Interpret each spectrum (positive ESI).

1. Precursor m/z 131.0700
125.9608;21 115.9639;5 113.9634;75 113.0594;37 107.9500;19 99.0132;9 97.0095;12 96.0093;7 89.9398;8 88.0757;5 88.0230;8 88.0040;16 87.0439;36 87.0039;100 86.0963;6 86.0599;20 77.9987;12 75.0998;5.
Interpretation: Ion C6H11O3+, likely [M+H]+ of C6H10O3; structure open. Much of the strong signal is not assigned to this ion. RT 1.5 min.

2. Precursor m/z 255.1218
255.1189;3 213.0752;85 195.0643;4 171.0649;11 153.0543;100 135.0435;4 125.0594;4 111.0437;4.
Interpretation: Ion C13H19O5+, likely [M+H]+ of C13H18O5; structure open. Confidence 0.87. RT 3.1 min.
Annotated peaks: 153.0543 C8H9O3+; 171.0649 C8H11O4+; 195.0643 C10H11O4+; 213.0752 C10H13O5+

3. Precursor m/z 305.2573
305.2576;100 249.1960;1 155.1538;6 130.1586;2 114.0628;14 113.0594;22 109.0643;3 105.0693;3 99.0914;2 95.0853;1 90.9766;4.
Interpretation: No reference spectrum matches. No formula scored well. Small ions: 155.1538 C9H19N2+, 130.1586 C8H20N+, 109.0643 C7H9O+, 105.0693 C8H9+, 99.0914 C5H11N2+. RT 4.6 min.

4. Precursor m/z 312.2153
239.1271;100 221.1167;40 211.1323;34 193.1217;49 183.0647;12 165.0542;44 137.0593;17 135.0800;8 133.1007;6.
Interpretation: Best ion formula, uncertain: C17H30NO4+. Confidence 0.58. RT 4.8 min.
Annotated peaks: 133.1007 C10H13+; 135.0800 C9H11O+; 137.0593 C8H9O2+; 165.0542 C9H9O3+; 183.0647 C9H11O4+; 193.1217 C12H17O2+; 211.1323 C12H19O3+; 239.1271 C13H19O4+

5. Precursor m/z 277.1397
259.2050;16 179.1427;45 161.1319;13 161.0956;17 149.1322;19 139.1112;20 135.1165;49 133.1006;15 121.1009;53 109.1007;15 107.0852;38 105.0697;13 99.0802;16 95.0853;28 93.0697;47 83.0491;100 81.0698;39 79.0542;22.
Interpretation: Ion C14H22NaO4+, likely [M+Na]+ of C14H22O4; structure open. This scan alone may not settle the call. Confidence 0.74. RT 5.3 min.
Annotated peaks: 79.0542 C6H7+; 81.0698 C6H9+; 83.0491 C5H7O+; 93.0697 C7H9+; 95.0853 C7H11+; 99.0802 C6H11O+; 105.0697 C8H9+; 107.0852 C8H11+; 109.1007 C8H13+; 121.1009 C9H13+; 133.1006 C10H13+; 135.1165 C10H15+; 139.1112 C9H15O+; 149.1322 C11H17+; 161.0956 C11H13O+; 161.1319 C12H17+; 179.1427 C12H19O+

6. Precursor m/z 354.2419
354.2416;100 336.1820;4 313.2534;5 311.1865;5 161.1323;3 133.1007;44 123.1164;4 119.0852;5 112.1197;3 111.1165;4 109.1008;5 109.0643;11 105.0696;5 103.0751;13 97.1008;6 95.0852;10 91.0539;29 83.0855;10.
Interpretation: Ion C23H32NO2+, likely [M+H]+ of C23H31NO2; structure open. Confidence 0.74. RT 6.6 min.
Annotated peaks: 83.0855 C6H11+; 91.0539 C7H7+; 95.0852 C7H11+; 97.1008 C7H13+; 103.0751 C5H11O2+; 105.0696 C8H9+; 109.0643 C7H9O+; 109.1008 C8H13+; 111.1165 C8H15+; 119.0852 C9H11+; 123.1164 C9H15+; 133.1007 C10H13+; 161.1323 C12H17+; 311.1865 C20H25NO2+•; 354.2416 C23H32NO2+ (precursor)

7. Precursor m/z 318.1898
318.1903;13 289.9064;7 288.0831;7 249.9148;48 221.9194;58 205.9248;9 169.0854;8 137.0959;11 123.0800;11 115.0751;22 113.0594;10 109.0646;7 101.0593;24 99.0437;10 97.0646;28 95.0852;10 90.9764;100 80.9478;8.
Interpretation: Best ion formula, uncertain: C15H28NO6+. The call may need more than this one scan. Much of the strong signal is not assigned to this ion. RT 9.7 min.

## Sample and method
Species: Homo sapiens
MS platform: Q Exactive
Material: tooth powder
Extract: methanol-water (1:1)
Method: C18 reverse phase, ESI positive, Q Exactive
Clinical group: no disease reported
Study: phase2 1000 teeth
Keywords: Teeth, Stains
Accession: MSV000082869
